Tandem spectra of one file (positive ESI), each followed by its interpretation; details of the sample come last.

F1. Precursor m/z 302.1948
strong (>30%): 102.0918 [C5H12NO+] 302.1961 [C15H28NO5+ (precursor)]
medium (5-30%): 72.0815 [C4H10N+] 81.0705 [C6H9+] 84.0814 [C5H10N+] 86.0970 [C5H12N+] 123.1170 [C9H15+ (C6H13NO5 lost)] 185.1649 213.1599
weak (<5%): 128.1071 189.1234
Interpretation: Ion C15H28NO5+, likely [M+H]+ of C15H27NO5; structure open. Eluted at 6.2 min.
Candidates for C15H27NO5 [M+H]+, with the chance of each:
- CC1(C)CC(OC(=O)CCC(=O)O)CC(C)(C)N1CCO 0.18
- CCON1C(C)(C)CC(OC(=O)CCC(=O)O)CC1(C)C 0.05
- something else 0.77

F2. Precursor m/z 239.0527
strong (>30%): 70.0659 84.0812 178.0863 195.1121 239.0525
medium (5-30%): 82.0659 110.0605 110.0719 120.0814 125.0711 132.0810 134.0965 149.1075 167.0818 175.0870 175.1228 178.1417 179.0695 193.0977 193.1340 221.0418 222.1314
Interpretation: Neutral losses: H2O to 221.0418. Eluted at 6.2 min.

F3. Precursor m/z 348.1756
strong (>30%): 70.0659 [C4H8N+] 84.0452 [C4H6NO+] 84.0814 [C5H10N+] 86.0970 [C5H12N+] 126.0551 [C6H8NO2+] 144.0477 154.0502 [C7H8NO3+ (C7H18N2O4 lost)] 171.0765 [C7H11N2O3+ (C7H15NO4 lost)] 189.0872 [C7H13N2O4+ (C7H13NO3 lost)] 201.1236 [C9H17N2O3+ (C5H9NO4 lost)] 217.0823 [C8H13N2O5+ (C6H13NO2 lost)] 265.1119
medium (5-30%): 72.0815 [C4H10N+] 74.0607 [C3H8NO+] 81.0453 [C4H5N2+] 102.0555 [C4H8NO2+] 110.0718 [C5H8N3+] 116.0711 [C5H10NO2+] 122.0717 [C6H8N3+] 132.1017 [C6H14NO2+] 136.0619 144.0659 [C6H10NO3+]
Interpretation: [M+H]+ of C14H25N3O7; a weak lead is Ser-Glu-Ile, CCC(C)C(NC(=O)C(CCC(=O)O)NC(=O)C(N)CO)C(=O)O or something close to it. Eluted at 6.1 min.
Candidates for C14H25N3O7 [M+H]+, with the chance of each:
- Ser-Glu-Ile, CCC(C)C(NC(=O)C(CCC(=O)O)NC(=O)C(N)CO)C(=O)O 0.12
- Ser-Glu-Leu, CC(C)CC(NC(=O)C(CCC(=O)O)NC(=O)C(N)CO)C(=O)O 0.12
- something else 0.76

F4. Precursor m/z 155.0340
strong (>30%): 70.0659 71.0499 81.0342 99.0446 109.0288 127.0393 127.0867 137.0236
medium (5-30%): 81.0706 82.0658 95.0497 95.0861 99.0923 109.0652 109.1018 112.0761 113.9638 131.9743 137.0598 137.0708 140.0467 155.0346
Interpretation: Neutral losses: H2O to 137.0236, CO to 127.0393, CH2O2 to 109.0288, C2H2O3 to 81.0342. Small ions: 127.0393 C6H7O3+, 109.0288 C6H5O2+, 99.0446 C5H7O2+, 95.0497 C6H7O+, 81.0342 C5H5O+. Eluted at 6.2 min.

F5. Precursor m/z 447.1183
strong (>30%): 97.0765 [C5H9N2+] 143.0816 [C6H11N2O2+]
medium (5-30%): 98.0605 [C5H8NO+] 144.0655 [C6H10NO3+] 151.0325 [C7H7N2S+] 171.0587 [C7H11N2OS+] 185.0920 [C8H13N2O3+] 197.0380 215.0486 [C8H11N2O3S+] 264.0800 [C12H14N3O2S+ (C4H9NO7 lost)] 310.0855 [C13H16N3O4S+ (C3H7NO5 lost)]
weak (<5%): 114.0376 137.0712 [C7H9N2O+] 138.0786 139.0328 139.0866 167.0815 169.0430 218.0747 226.0168 244.0270 266.0957 [C12H16N3O2S+ (C4H7NO7 lost)]
Interpretation: [M+H]+ of C16H22N4O9S; best candidate, uncertain: Cephamycin C, COC1(NC(=O)CCCC(N)C(=O)O)C(=O)N2C(C(=O)O)=C(COC(N)=O)CSC21. Eluted at 6.2 min.
Candidates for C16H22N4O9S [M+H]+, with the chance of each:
- Cephamycin C, COC1(NC(=O)CCCC(N)C(=O)O)C(=O)N2C(C(=O)O)=C(COC(N)=O)CSC21 0.69
- something else 0.31

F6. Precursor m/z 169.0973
strong (>30%): 70.0658 [C4H8N+ (C4H5NO2 lost)] 169.0972 [C8H13N2O2+ (precursor)]
medium (5-30%): 72.0451 [C3H6NO+ (C5H7NO lost)] 79.0549 [C6H7+ (C2H6N2O2 lost)] 80.0501 [C5H6N+ (C3H7NO2 lost)] 98.0606 [C5H8NO+ (C3H5NO lost)] 109.0652 [C7H9O+ (CH4N2O lost)] 111.0444 [C6H7O2+ (C2H6N2 lost)] 122.0840 [C7H10N2+•] 124.0759 [C7H10NO+ (CH3NO lost)] 126.0552 [C6H8NO2+ (C2H5N lost)] 135.0442 141.1022 [C7H13N2O+ (CO lost)] 151.0865 [C8H11N2O+ (H2O lost)]
weak (<5%): 81.0705 [C6H9+ (C2H4N2O2 lost)] 95.0497 [C6H7O+ (C2H6N2O lost)] 96.0812 [C6H10N+ (C2H3NO2 lost)] 107.0496 [C7H7O+ (CH6N2O lost)] 121.0764 [C7H9N2+ (CH4O2 lost)] 125.0600 [C7H9O2+ (CH4N2 lost)] 133.0761 [C8H9N2+ (2 H2O lost)] 151.0395
Interpretation: [M+H]+ of C8H12N2O2; best candidate, uncertain: Cyclo(-Ala-Pro), CC1N=C(O)C2CCCN2C1=O. Eluted at 6.2 min.
Candidates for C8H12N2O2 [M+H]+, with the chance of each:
- Cyclo(-Ala-Pro), CC1N=C(O)C2CCCN2C1=O 0.60
- N-prop-2-enoylpyrrolidine-2-carboxamide, C=CC(=O)NC(=O)C1CCCN1 0.04
- something else 0.36

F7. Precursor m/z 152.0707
strong (>30%): 84.0815 91.0547 [C7H7+ (CH3NO2 lost)] 95.0861 107.0496 [C7H7O+ (CH3NO lost)] 108.0530 108.0812 [C7H10N+ (CO2 lost)] 109.0552 109.0651 [C7H9O+ (HNCO lost)] 112.0761 113.0003 126.0553 [C6H8NO2+ (C2H2 lost)] 126.0916 136.0394 [C7H6NO2+ (CH4 lost)] 136.0760 137.0599
medium (5-30%): 81.0704 [C6H9+ (C2HNO2 lost)] 94.9004 106.0294 [C6H4NO+ (C2H6O lost)] 108.0449 [C6H6NO+ (C2H4O lost)] 111.0559 112.0398 [C5H6NO2+ (C3H4 lost)] 137.0236
Interpretation: Ion formula C8H10NO2+; adduct and structure open. Eluted at 6.2 min.

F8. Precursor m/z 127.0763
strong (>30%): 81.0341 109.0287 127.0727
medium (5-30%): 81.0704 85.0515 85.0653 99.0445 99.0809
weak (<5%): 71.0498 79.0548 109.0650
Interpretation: Neutral losses: CO to 99.0809, C2H2O to 85.0653, CH2O2 to 81.0704, C2H6O to 81.0341. Small ions: 99.0809 C6H11O+, 99.0445 C5H7O2+, 85.0653 C5H9O+, 81.0704 C6H9+, 81.0341 C5H5O+. Eluted at 6.4 min.

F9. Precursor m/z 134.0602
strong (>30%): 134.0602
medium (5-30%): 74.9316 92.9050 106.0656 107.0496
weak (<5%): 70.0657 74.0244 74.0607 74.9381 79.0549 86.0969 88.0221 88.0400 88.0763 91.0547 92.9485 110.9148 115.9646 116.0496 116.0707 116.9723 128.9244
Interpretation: [M+H]+ of C8H7NO; best candidate, uncertain: 2-Oxindole, O=C1Cc2ccccc2N1. Eluted at 6.1 min.

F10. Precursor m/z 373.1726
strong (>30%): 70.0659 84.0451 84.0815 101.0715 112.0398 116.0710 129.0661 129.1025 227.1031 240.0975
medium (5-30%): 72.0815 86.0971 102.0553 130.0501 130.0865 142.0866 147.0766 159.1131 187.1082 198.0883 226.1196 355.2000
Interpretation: Small ions: 159.1131 C7H15N2O2+, 147.0766 C5H11N2O3+, 142.0866 C7H12NO2+, 130.0865 C6H12NO2+, 130.0501 C5H8NO3+, 129.1025 C6H13N2O+, 129.0661 C5H9N2O2+, 116.0710 C5H10NO2+, 112.0398 C5H6NO2+, 102.0553 C4H8NO2+, 101.0715 C4H9N2O+, 86.0971 C5H12N+, 84.0815 C5H10N+, 84.0451 C4H6NO+, 72.0815 C4H10N+. Commonly read as 86.0971 (leucine or isoleucine immonium), 84.0815 (lysine or pipecolate immonium), 84.0451 (glutamate or glutamine fragment), though other structures fit. Eluted at 6.1 min.

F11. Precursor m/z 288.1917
strong (>30%): 72.0815 [C4H10N+] 73.0849 84.0814 [C5H10N+] 143.1181 [C7H15N2O+ (C6H11NO3 lost)] 144.1218 150.0915 [C9H12NO+ (C4H14N2O3 lost)]
medium (5-30%): 70.0660 [C4H8N+] 84.0450 [C4H6NO+] 85.0849 86.0971 [C5H12N+] 105.0704 [C8H9+ (C5H17N3O4 lost)] 126.0920 [C7H12NO+ (C6H14N2O3 lost)] 127.0391 [C6H7O3+ (C7H19N3O lost)] 127.0951 128.1072 [C7H14NO+ (C6H12N2O3 lost)] 130.0500 [C5H8NO3+ (C8H18N2O lost)] 143.0568 147.0767 [C5H11N2O3+ (C8H15NO lost)] 171.1126 [C8H15N2O2+ (C5H11NO2 lost)] 172.1168 189.1231 [C8H17N2O3+ (C5H9NO lost)] 190.1273
Interpretation: Best ion formula, uncertain: C13H26N3O4+. Eluted at 6.2 min.
Candidates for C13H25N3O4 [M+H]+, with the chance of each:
- Gly-Ile-Val, CCC(C)C(NC(=O)CN)C(=O)NC(C(=O)O)C(C)C 0.14
- Val-Ala-Val, CC(NC(=O)C(N)C(C)C)C(=O)NC(C(=O)O)C(C)C 0.08
- Val-Gly-Ile, CCC(C)C(NC(=O)CNC(=O)C(N)C(C)C)C(=O)O 0.07
- Ala-Val-Val, CC(N)C(=O)NC(C(=O)NC(C(=O)O)C(C)C)C(C)C 0.06
- Gly-Leu-Val, CC(C)CC(NC(=O)CN)C(=O)NC(C(=O)O)C(C)C 0.05
- something else 0.60

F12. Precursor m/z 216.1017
strong (>30%): 121.0651 [C8H9O+ (C5H5NO lost)]
medium (5-30%): 70.0658 [C4H8N+ (C9H6O2 lost)] 84.0815 [C5H10N+ (C8H4O2 lost)] 93.0705 [C7H9+ (C6H5NO2 lost)] 96.0450 [C5H6NO+ (C8H8O lost)] 112.0752 [C6H10NO+ (C7H4O lost)] 116.0708 [C5H10NO2+ (C8H4 lost)] 125.0823 140.1057 183.0876 198.0953 198.1129 216.1025 [C13H14NO2+ (precursor)]
weak (<5%): 86.0971 91.0549 103.0544 [C8H7+ (C5H7NO2 lost)] 117.0746 126.0919 128.0902 139.0977 152.0707 170.0817
Interpretation: Best ion formula, uncertain: C13H14NO2+. This spectrum alone may not be enough to confirm it. Eluted at 6.3 min.

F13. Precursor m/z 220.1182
strong (>30%): 90.0555 [C3H8NO2+ (C6H10O3 lost)] 164.0820 202.1080 [C9H16NO4+ (H2O lost)] 220.1183 [C9H18NO5+ (precursor)]
medium (5-30%): 72.0451 [C3H6NO+ (C6H12O4 lost)] 74.0720 85.0654 [C5H9O+ (C4H9NO4 lost)] 95.0496 [C6H7O+ (C3H11NO4 lost)] 98.0242 [C4H4NO2+ (C5H14O3 lost)] 103.0759 [C5H11O2+ (*C(O)C(C)(C)CO)] 107.0495 [C7H7O+ (C2H11NO4 lost)] 116.0345 [C4H6NO3+ (*C(=O)NCCC(=O)O)] 124.0759 [C7H10NO+ (C2H8O4 lost)] 131.0493 [C9H7O+ (H11NO4 lost)] 142.0864 [C7H12NO2+ (C2H6O3 lost)] 174.0917 174.1126 [C8H16NO3+ (CH2O2 lost)] 184.0969 [C9H14NO3+ (2 H2O lost)]
weak (<5%): 70.0294 129.0703 147.0555 166.0863
Interpretation: [M+H]+ of C9H17NO5, probably pantothenic acid, CC(C)(CO)C(O)C(=O)NCCC(=O)O. Eluted at 6.3 min.
Candidates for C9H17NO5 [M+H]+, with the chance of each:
- pantothenic acid, CC(C)(CO)C(O)C(=O)NCCC(=O)O 0.83
- something else 0.17

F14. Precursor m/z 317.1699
strong (>30%): 218.1024 [C9H16NO5+ (C5H9NO lost)]
medium (5-30%): 70.0658 [C4H8N+] 72.0815 [C4H10N+] 86.0971 [C5H12N+] 96.0813 [C6H10N+] 98.0606 [C5H8NO+] 100.0398 [C4H6NO2+] 116.0709 [C5H10NO2+] 122.0603 [C7H8NO+ (C7H17NO5 lost)] 125.0349 [C5H5N2O2+ (C9H20O4 lost)] 140.0708 [C7H10NO2+ (C7H15NO4 lost)] 153.0296 [C6H5N2O3+ (C8H20O3 lost)] 158.0813 [C7H12NO3+ (C7H13NO3 lost)] 176.0919 [C7H14NO4+ (C7H11NO2 lost)] 186.0759 [C8H12NO4+ (C6H13NO2 lost)] 257.1497 [C12H21N2O4+ (C2H4O2 lost)] 317.1696 [C14H25N2O6+ (precursor)]
weak (<5%): 84.0451 84.0814 114.0917 173.0925 299.1638
Interpretation: Best ion formula, uncertain: C14H25N2O6+. Eluted at 6.3 min.

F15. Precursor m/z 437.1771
strong (>30%): 84.0450 [C4H6NO+] 126.0552 [C6H8NO2+] 138.0551 [C7H8NO2+] 204.0867 [C8H14NO5+]
medium (5-30%): 96.0449 [C5H6NO+] 98.0606 [C5H8NO+] 144.0656 [C6H10NO3+] 168.0655 [C8H10NO3+] 186.0763 [C8H12NO4+] 216.0867 [C9H14NO5+] 234.0974 [C9H16NO6+]
weak (<5%): 70.0661 72.0453 81.0345 84.0816 97.0292 109.0291 127.0391 295.1315
Interpretation: [M+H]+ of C17H28N2O11; a weak lead is (NAG)(anMUR)-None, CC(=O)NC1C(OC2C3COC(O3)C(N)C2OC(C)C(=O)O)OC(CO)C(O)C1O or something close to it. Likely class: Organooxygen compounds. Eluted at 6.2 min.
Candidates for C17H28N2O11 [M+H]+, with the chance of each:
- (NAG)(anMUR)-None, CC(=O)NC1C(OC2C3COC(O3)C(N)C2OC(C)C(=O)O)OC(CO)C(O)C1O 0.10
- something else 0.90

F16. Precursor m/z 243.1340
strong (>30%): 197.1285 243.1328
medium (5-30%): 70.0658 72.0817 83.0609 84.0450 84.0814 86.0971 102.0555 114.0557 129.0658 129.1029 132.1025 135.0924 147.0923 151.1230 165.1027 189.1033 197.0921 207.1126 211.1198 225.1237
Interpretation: Neutral losses: H2O to 225.1237, 2 H2O to 207.1126, CH2O2 to 197.1285, C2H6O to 197.0921. Small ions: 165.1027 C9H13N2O+, 151.1230 C9H15N2+, 135.0924 C8H11N2+, 132.1025 C6H14NO2+, 129.1029 C6H13N2O+, 129.0658 C5H9N2O2+, 114.0557 C5H8NO2+, 102.0555 C4H8NO2+, 86.0971 C5H12N+, 84.0814 C5H10N+, 84.0450 C4H6NO+, 83.0609 C4H7N2+, 70.0658 C4H8N+. Commonly read as 86.0971 (leucine or isoleucine immonium), 84.0814 (lysine or pipecolate immonium), 84.0450 (glutamate or glutamine fragment), though other structures fit. Eluted at 6.2 min.

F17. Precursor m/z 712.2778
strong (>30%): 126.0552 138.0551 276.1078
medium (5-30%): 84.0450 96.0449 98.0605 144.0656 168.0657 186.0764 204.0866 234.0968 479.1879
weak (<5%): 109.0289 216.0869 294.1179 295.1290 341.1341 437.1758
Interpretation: Small ions: 168.0657 C8H10NO3+, 144.0656 C6H10NO3+, 138.0551 C7H8NO2+, 126.0552 C6H8NO2+, 98.0605 C5H8NO+, 96.0449 C5H6NO+, 84.0450 C4H6NO+. Commonly read as 84.0450 (glutamate or glutamine fragment), though other structures fit. Tentative formulas, best first: C28H46N3O18+ (100% of fragment height). Eluted at 6.2 min.

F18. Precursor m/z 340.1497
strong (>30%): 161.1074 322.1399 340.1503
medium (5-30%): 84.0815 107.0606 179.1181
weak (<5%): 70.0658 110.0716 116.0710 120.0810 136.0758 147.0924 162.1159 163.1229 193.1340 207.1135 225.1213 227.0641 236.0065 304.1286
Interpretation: Neutral losses: H2O to 322.1399. Tentative formulas, best first: C15H22N3O6+ (90% of fragment height). The first would be C15H21N3O6 as [M+H]+. Under C15H22N3O6+: assigned ions: 322.1399 C15H20N3O5+, 179.1181 C10H15N2O+, 161.1074 C10H13N2+, 120.0810 C8H10N+, 107.0606 C6H7N2+, 84.0815 C5H10N+, 70.0658 C4H8N+. Eluted at 6.2 min.

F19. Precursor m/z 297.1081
strong (>30%): 70.0295 [C3H4NO+] 136.0758 [C8H10NO+ (C5H7NO5 lost)] 165.0548 [C9H9O3+ (C4H8N2O3 lost)] 182.0813 [C9H12NO3+ (C4H5NO3 lost)] 251.1027 [C12H15N2O4+ (CH2O2 lost)]
medium (5-30%): 74.0244 [C2H4NO2+] 84.0814 [C5H10N+] 91.0548 [C7H7+] 107.0496 [C7H7O+ (C6H10N2O5 lost)] 119.0494 [C8H7O+ (C5H10N2O5 lost)] 123.0443 [C7H7O2+ (C6H10N2O4 lost)] 146.0601 [C9H8NO+ (C4H9NO5 lost)] 147.0443 [C9H7O2+ (C4H10N2O4 lost)] 262.1183 297.1085 [C13H17N2O6+ (precursor)]
weak (<5%): 70.0659 88.0399 95.0496 105.0341 112.0762 205.0971 [C11H13N2O2+ (C2H4O4 lost)] 234.0765
Interpretation: [M+H]+ of C13H16N2O6; best candidate, uncertain: NC(CC(=O)NC(Cc1ccc(O)cc1)C(=O)O)C(=O)O. Eluted at 6.1 min.
Candidates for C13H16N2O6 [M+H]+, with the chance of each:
- NC(CC(=O)NC(Cc1ccc(O)cc1)C(=O)O)C(=O)O 0.61
- Aspartyltyrosine, NC(CC(=O)O)C(=O)NC(Cc1ccc(O)cc1)C(=O)O 0.09
- something else 0.30

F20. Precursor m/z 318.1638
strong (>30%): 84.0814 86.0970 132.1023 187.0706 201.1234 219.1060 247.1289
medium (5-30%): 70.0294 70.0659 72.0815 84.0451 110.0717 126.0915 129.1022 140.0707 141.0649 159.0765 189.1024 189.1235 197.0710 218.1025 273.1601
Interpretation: Small ions: 132.1023 C6H14NO2+, 129.1022 C6H13N2O+, 126.0915 C7H12NO+, 110.0717 C5H8N3+, 86.0970 C5H12N+, 84.0814 C5H10N+, 84.0451 C4H6NO+, 72.0815 C4H10N+, 70.0294 C3H4NO+. Commonly read as 86.0970 (leucine or isoleucine immonium), 84.0814 (lysine or pipecolate immonium), though other structures fit. Eluted at 6.4 min.

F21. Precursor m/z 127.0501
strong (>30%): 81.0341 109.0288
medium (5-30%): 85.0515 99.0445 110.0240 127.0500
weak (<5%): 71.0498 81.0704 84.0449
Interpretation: Ion formula C5H7N2O2+; adduct and structure open. Eluted at 6.0 min.

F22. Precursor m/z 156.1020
strong (>30%): 97.0653 [C6H9O+ (C2H5NO lost)]
medium (5-30%): 83.0862 [C6H11+ (C2H3NO2 lost)] 86.0970 [C5H12N+ (C3H2O2 lost)] 93.0704 [C7H9+ (CH5NO2 lost)] 95.0861 [C7H11+ (CH3NO2 lost)] 96.0813 [C6H10N+ (C2H4O2 lost)] 110.0606 [C6H8NO+ (C2H6O lost)] 110.0969 [C7H12N+ (CH2O2 lost)] 111.0808 [C7H11O+ (CH3NO lost)] 114.0917 [C6H12NO+ (C2H2O lost)] 128.1073 [C7H14NO+ (CO lost)] 139.0027 139.0755 [C8H11O2+ (NH3 lost)] 156.1021 [C8H14NO2+ (precursor)]
weak (<5%): 72.0815 [C4H10N+ (C4H4O2 lost)] 82.0376 82.0660 110.0721 114.0554 [C5H8NO2+ (C3H6 lost)] 128.0708 138.0552 138.0915
Interpretation: [M+H]+ of C8H13NO2; best candidate, uncertain: Bemegride, CCC1(C)CC(=O)NC(=O)C1. Eluted at 6.1 min.
Candidates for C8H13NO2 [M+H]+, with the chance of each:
- Bemegride, CCC1(C)CC(=O)NC(=O)C1 0.58
- 4-propan-2-ylpiperidine-2,6-dione, CC(C)C1CC(=O)NC(=O)C1 0.07
- 3-ethyl-4-methylpiperidine-2,6-dione, CCC1C(=O)NC(=O)CC1C 0.04
- 4,4-dimethylazepane-2,7-dione, CC1(C)CCC(=O)NC(=O)C1 0.03
- something else 0.28

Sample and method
Source: Streptomyces cattleya
Acquired on: Q Exactive
Medium: R5A
Genotype: wild type
Extract: PBS
Project: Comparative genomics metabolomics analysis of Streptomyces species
